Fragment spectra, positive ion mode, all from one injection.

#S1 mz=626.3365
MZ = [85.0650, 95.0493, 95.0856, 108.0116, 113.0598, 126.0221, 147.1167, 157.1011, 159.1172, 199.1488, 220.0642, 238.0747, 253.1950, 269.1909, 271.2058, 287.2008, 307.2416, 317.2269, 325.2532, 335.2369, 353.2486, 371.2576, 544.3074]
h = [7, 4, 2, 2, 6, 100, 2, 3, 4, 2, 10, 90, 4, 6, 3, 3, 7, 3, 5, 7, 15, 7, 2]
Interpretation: Low-mass fragments fit 113.0598 C6H9O2+, 85.0650 C5H9O+. Formula: undetermined. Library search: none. Retention time: 3.8 min.

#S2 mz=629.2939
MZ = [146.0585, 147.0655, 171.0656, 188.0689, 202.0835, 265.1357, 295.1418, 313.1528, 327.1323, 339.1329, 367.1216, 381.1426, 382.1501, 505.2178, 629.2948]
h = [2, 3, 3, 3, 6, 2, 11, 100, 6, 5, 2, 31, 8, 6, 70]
label = ["", "", "", "", "", "", "", "C16H22N2NaO3+", "C16H20N2NaO4+", "", "", "", "", "", "C33H42N4NaO7+ precursor"]
Interpretation: Ion C33H42N4NaO7+, likely [M+Na]+ of C33H42N4O7; structure open. (p = 0.83). Retention time: 3.8 min.

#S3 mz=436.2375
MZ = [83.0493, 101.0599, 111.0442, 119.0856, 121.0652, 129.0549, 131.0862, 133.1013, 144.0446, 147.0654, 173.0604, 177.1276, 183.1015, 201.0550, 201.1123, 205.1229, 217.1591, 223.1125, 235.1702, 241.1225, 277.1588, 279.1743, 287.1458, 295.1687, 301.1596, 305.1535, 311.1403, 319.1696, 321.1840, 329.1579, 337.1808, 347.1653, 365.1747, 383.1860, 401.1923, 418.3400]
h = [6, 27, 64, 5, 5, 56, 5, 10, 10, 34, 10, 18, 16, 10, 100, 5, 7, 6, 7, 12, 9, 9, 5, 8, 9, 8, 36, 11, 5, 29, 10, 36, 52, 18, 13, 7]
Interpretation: Low-mass fragments fit 133.1013 C10H13+, 131.0862 C10H11+, 129.0549 C6H9O3+, 121.0652 C8H9O+, 111.0442 C6H7O2+, 101.0599 C5H9O2+, 83.0493 C5H7O+. Formula: undetermined. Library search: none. Retention time: 3.6 min.

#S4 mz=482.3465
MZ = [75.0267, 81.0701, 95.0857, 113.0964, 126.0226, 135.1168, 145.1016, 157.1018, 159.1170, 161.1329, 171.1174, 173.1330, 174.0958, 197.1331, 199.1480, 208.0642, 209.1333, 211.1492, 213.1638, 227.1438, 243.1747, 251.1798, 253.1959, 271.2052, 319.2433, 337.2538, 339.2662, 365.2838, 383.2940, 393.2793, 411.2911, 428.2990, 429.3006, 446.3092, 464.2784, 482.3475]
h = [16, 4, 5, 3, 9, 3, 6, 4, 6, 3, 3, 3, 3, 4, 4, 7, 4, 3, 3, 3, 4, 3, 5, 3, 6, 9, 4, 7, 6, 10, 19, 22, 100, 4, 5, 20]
label = ["", "", "C7H11+", "", "", "", "C11H13+", "", "C12H15+", "", "", "", "", "", "", "", "C16H17+", "", "", "", "", "", "C19H25+", "", "C24H31+", "C24H33O+", "", "C26H37O+", "C26H39O2+", "C27H37O2+", "C27H39O3+", "", "C27H41O4+", "", "", "C27H48NO6+ precursor"]
Interpretation: Ion C27H48NO6+, likely [M+NH4]+ of C27H44O6; structure open. (p = 0.89). Retention time: 3.9 min.

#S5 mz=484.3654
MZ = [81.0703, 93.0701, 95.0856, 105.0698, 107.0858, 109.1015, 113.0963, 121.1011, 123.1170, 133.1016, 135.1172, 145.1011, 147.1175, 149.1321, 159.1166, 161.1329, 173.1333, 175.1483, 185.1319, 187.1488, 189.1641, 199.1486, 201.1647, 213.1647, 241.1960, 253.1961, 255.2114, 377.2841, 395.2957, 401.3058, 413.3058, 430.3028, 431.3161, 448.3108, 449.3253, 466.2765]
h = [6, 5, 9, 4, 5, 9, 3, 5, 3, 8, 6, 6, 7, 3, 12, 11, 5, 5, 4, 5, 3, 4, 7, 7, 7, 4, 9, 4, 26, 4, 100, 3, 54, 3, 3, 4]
label = ["C6H9+", "C7H9+", "C7H11+", "", "C8H11+", "C8H13+", "", "C9H13+", "", "C10H13+", "C10H15+", "C11H13+", "C11H15+", "", "C12H15+", "C12H17+", "C13H17+", "C13H19+", "C14H17+", "C14H19+", "", "", "C15H21+", "C16H21+", "C18H25+", "", "C19H27+", "", "C27H39O2+", "", "C27H41O3+", "", "C27H43O4+", "", "", ""]
Interpretation: [M+NH4]+ of C27H46O6; probably CC(CCCC(CO)C(=O)O)C1CCC2C3C(O)CC4CC(O)CCC4(C)C3CC(O)C12C or a near isomer. (p = 0.88). Retention time: 4.0 min.
Structure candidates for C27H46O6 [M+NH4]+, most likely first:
- CC(CCC(O)C(C)C(=O)O)C1CCC2C3C(O)CC4CC(O)CCC4(C)C3CC(O)C12C 0.09
- CC(CCCC(CO)C(=O)O)C1CCC2C3C(O)CC4CC(O)CCC4(C)C3CC(O)C12C 0.08
- CC(CCCC(C)C1CCC2C3C(O)CC4CC(O)CC(O)C4(C)C3CC(O)C12C)C(=O)O 0.03
- something else 0.80

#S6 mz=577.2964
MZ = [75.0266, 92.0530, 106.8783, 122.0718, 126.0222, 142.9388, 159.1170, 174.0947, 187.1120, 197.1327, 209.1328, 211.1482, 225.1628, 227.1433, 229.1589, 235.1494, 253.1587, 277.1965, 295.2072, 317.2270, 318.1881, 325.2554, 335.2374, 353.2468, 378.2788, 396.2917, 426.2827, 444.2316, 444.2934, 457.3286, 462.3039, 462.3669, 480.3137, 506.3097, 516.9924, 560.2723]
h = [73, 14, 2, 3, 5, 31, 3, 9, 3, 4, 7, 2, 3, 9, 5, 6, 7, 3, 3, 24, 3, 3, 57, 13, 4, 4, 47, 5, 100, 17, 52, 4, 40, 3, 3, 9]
label = ["C3H7S+", "C3H10NS+", "", "", "C2H8NO3S+", "", "", "C8H16NOS+", "", "", "", "", "", "C16H19O+", "C16H21O+", "C18H19+", "", "", "", "", "", "", "", "", "", "", "", "", "", "", "", "", "C27H46NO4S+", "", "", "C27H46NO7S2+"]
Interpretation: Ion C27H49N2O7S2+, likely [M+NH4]+ of C27H45NO7S2; structure open. Class: Steroids and steroid derivatives. (p = 0.88). Retention time: 3.8 min.
Structure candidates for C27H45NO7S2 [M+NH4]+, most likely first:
- CSCCNC(=O)CCC(C)C1CCC2C3C(=O)CC4CC(OS(=O)(=O)O)CCC4(C)C3CC(O)C12C (in silico) 0.20
- something else 0.80

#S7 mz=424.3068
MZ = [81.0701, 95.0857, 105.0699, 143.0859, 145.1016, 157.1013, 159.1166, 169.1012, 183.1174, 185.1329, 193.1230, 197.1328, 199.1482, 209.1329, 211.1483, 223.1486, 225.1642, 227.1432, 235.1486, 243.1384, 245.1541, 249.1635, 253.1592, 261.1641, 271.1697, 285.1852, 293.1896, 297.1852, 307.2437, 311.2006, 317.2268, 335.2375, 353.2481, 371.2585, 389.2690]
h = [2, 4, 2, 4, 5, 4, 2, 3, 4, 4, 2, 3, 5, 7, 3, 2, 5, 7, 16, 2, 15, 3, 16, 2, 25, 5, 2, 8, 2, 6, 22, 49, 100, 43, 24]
label = ["", "", "", "", "C11H13+", "", "", "", "C14H15+", "", "", "", "C15H19+", "C16H17+", "", "", "C17H21+", "C16H19O+", "", "", "", "", "", "", "", "", "", "", "", "C21H27O2+", "", "C24H31O+", "C24H33O2+", "C24H35O3+", "C24H37O4+"]
Interpretation: [M+NH4]+ of C24H38O5; best candidate, uncertain: 7-Ketodeoxycholic acid, CC(CCC(=O)O)C1CCC2C3C(=O)CC4CC(O)CCC4(C)C3CC(O)C12C. (p = 0.66). Retention time: 4.0 min.
Structure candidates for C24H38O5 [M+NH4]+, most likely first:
- 7-Ketodeoxycholic acid, CC(CCC(=O)O)C1CCC2C3C(=O)CC4CC(O)CCC4(C)C3CC(O)C12C 0.66
- something else 0.34

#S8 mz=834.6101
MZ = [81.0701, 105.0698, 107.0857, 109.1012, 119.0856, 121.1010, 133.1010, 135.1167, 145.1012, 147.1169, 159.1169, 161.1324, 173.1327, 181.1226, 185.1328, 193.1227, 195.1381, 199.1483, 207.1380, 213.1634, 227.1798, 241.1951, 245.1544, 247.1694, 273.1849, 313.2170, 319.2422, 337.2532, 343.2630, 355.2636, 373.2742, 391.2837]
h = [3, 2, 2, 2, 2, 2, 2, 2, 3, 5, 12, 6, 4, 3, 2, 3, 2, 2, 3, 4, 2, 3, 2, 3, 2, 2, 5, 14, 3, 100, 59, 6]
label = ["", "", "", "", "", "", "", "", "", "C11H15+", "C12H15+", "C12H17+", "C13H17+", "", "", "", "", "", "", "", "", "", "", "", "", "", "C24H31+", "C24H33O+", "", "C24H35O2+", "C24H37O3+", "C24H39O4+"]
Interpretation: Best ion formula, uncertain: C48H84NO10+. (p = 0.62). Retention time: 3.8 min.

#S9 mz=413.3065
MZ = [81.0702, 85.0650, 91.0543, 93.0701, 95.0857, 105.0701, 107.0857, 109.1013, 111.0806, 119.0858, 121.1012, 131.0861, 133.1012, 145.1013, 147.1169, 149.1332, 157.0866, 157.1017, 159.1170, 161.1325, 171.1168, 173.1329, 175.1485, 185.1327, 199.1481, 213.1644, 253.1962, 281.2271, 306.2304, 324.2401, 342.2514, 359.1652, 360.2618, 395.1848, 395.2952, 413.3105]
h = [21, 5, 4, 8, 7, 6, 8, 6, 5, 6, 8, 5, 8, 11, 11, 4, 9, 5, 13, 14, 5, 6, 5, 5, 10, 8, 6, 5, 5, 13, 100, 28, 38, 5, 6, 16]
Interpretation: Composition C27H41O3+; not identified further. This scan alone may not settle the call. Much of the strong signal is not assigned to this ion. Retention time: 3.9 min.

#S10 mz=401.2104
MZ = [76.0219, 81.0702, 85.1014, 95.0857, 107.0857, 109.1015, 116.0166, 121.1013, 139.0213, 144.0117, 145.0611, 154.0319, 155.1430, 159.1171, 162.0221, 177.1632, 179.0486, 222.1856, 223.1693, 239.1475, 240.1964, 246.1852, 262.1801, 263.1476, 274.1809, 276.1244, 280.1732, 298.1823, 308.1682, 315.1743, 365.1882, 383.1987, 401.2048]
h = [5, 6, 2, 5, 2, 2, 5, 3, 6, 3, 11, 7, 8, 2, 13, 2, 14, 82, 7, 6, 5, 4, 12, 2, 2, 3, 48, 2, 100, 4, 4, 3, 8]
label = ["C2H6NS+", "C6H9+", "", "C7H11+", "", "", "C4H6NOS+", "", "C7H7OS+", "", "C5H9N2O3+", "C7H8NOS+", "C10H19O+", "", "C5H8NO3S+", "", "", "C14H24NO+", "C14H23O2+", "C14H23OS+", "C14H26NO2+", "C16H24NO+", "C16H24NO2+", "", "", "", "C16H26NOS+", "", "C17H26NO2S+", "C15H27N2O3S+", "C19H29N2O3S+", "", ""]
Interpretation: Ion C19H33N2O5S+, likely [M+H]+ of C19H32N2O5S; structure open. (p = 0.81). Retention time: 3.9 min.

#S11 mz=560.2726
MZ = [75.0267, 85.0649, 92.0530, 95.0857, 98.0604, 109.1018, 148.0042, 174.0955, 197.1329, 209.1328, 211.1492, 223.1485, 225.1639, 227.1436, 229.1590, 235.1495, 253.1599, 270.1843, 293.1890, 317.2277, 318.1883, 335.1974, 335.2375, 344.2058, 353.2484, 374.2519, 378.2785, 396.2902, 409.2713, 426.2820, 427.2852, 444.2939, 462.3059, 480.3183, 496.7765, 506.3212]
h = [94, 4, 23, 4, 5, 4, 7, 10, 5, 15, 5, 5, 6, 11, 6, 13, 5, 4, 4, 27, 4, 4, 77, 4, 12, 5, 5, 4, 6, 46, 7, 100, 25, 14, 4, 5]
label = ["C3H7S+", "C5H9O+", "C3H10NS+", "C7H11+", "C5H8NO+", "", "", "C8H16NOS+", "C15H17+", "C16H17+", "C16H19+", "C17H19+", "C17H21+", "C16H19O+", "C16H21O+", "C18H19+", "C18H21O+", "", "", "C24H29+", "", "", "C24H31O+", "", "C24H33O2+", "C23H36NOS+", "C26H36NO+", "C26H38NO2+", "", "C24H42O4S+•", "", "", "C27H44NO3S+", "", "", ""]
Interpretation: Best ion formula, uncertain: C27H46NO7S2+. (p = 0.67). Retention time: 3.8 min.
Structure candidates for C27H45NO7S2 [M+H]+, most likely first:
- CSCCNC(=O)CCC(C)C1CCC2C3C(=O)CC4CC(OS(=O)(=O)O)CCC4(C)C3CC(O)C12C (in silico) 0.12
- something else 0.88

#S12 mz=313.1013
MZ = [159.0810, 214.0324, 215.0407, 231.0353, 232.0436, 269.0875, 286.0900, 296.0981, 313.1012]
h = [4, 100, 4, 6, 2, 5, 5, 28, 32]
label = ["", "C12H8NOS+", "", "", "", "", "C16H16NO2S+", "C17H16N2OS+•", "C17H17N2O2S+ precursor"]
Interpretation: Best ion formula, uncertain: C17H17N2O2S+. (p = 0.67). Retention time: 4.0 min.

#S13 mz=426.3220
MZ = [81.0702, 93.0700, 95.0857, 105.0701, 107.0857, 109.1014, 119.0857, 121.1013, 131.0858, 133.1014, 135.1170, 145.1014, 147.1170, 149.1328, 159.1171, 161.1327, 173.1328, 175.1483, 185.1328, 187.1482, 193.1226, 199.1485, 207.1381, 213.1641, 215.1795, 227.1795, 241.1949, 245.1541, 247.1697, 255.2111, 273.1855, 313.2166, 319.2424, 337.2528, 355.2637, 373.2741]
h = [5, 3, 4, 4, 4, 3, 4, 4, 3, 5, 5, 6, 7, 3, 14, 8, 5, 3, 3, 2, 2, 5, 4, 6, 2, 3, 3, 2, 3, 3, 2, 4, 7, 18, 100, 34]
label = ["C6H9+", "", "", "", "", "", "", "", "", "C10H13+", "C10H15+", "C11H13+", "C11H15+", "", "C12H15+", "C12H17+", "C13H17+", "", "", "", "", "C15H19+", "", "C16H21+", "", "", "", "", "", "", "", "", "", "C24H33O+", "C24H35O2+", "C24H37O3+"]
Interpretation: Likely Muricholic acid, CC(CCC(=O)O)C1CCC2C3C(O)C(O)C4CC(O)CCC4(C)C3CCC12C (C24H40O5, [M+NH4]+). (p = 0.73). Retention time: 3.8 min.
Structure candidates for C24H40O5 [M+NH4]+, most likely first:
- Muricholic acid, CC(CCC(=O)O)C1CCC2C3C(O)C(O)C4CC(O)CCC4(C)C3CCC12C 0.73
- CC(CCC(=O)O)C1CCC2C3C(O)CC4CC(O)CCC4(C)C3C(O)CC12C 0.05
- something else 0.22

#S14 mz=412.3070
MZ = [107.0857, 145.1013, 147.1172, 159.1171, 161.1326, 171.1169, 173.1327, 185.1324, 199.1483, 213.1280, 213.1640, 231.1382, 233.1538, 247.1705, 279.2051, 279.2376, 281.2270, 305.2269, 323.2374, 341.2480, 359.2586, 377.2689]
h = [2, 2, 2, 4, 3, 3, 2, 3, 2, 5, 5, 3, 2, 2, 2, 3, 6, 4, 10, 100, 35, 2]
label = ["", "", "", "", "", "", "", "", "", "C15H17O+", "C16H21+", "", "", "", "", "", "C21H29+", "", "C23H31O+", "C23H33O2+", "C23H35O3+", ""]
Interpretation: [M+NH4]+ of C23H38O5; best candidate, uncertain: Norcholic acid, CC(CC(=O)O)C1CCC2C3C(O)CC4CC(O)CCC4(C)C3CC(O)C12C. (p = 0.53). Retention time: 3.9 min.
Structure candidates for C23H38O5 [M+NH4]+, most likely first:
- Norcholic acid, CC(CC(=O)O)C1CCC2C3C(O)CC4CC(O)CCC4(C)C3CC(O)C12C 0.53
- CC(CCC(=O)O)C1CCC2C1C(O)CC1C2C(O)CC2CC(O)CCC21C 0.08
- CC(CCC(=O)O)C1CCC2C3C(O)CC4CC(O)CCC4C3CC(O)C12C 0.05
- Noravicholic acid, CC(CC(=O)O)C1C(O)CC2C3C(O)CC4CC(O)CCC4(C)C3CCC21C 0.04
- CC(CCC(=O)O)C1C(O)CC2C1CCC1C2C(O)CC2CC(O)CCC21C 0.04
- something else 0.26

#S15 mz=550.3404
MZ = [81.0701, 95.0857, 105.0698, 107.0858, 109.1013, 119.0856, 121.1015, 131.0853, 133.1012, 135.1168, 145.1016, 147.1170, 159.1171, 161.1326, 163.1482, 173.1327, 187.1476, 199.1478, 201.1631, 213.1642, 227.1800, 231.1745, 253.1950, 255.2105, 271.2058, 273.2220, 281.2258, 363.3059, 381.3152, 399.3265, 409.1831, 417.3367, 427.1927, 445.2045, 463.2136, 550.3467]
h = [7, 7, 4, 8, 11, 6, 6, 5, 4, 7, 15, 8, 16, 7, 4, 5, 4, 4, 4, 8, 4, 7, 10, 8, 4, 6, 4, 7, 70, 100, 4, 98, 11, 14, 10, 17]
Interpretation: Ion C27H52NO8S+, likely [M+NH4]+ of C27H48O8S; structure open. Retention time: 3.9 min.

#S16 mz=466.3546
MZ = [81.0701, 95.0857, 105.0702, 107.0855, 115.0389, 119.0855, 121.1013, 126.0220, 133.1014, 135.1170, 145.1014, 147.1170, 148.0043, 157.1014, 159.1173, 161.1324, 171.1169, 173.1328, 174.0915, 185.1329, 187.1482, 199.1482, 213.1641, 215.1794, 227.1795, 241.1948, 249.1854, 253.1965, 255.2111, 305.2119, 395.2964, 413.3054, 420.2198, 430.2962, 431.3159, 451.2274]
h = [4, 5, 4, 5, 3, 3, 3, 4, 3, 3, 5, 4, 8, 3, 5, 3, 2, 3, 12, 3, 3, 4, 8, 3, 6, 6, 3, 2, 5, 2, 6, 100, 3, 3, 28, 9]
label = ["", "C7H11+", "", "C8H11+", "", "", "", "", "", "", "C11H13+", "", "", "", "C12H15+", "", "", "", "C11H12NO+", "", "", "C15H19+", "C16H21+", "", "C17H23+", "C18H25+", "", "", "C19H27+", "", "C27H39O2+", "C27H41O3+", "", "", "C27H43O4+", ""]
Interpretation: Best ion formula, uncertain: C27H48NO5+. This scan alone may not settle the call. (p = 0.69). Retention time: 3.8 min.
Structure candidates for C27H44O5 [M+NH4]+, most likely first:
- CC(=CCCC(C)C1CCC2C3C(O)CC4CC(O)CCC4(C)C3CC(O)C12C)C(=O)O 0.10
- CC(CCC(O)C(C)C(=O)O)C1CCC2C3C(O)C=C4CC(O)CCC4(C)C3CCC12C 0.05
- something else 0.85

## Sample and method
Species: Mus musculus
Mass spectrometer: Q Exactive
Material: feces
Project: IHCair BSH mouse fecal QE
Repository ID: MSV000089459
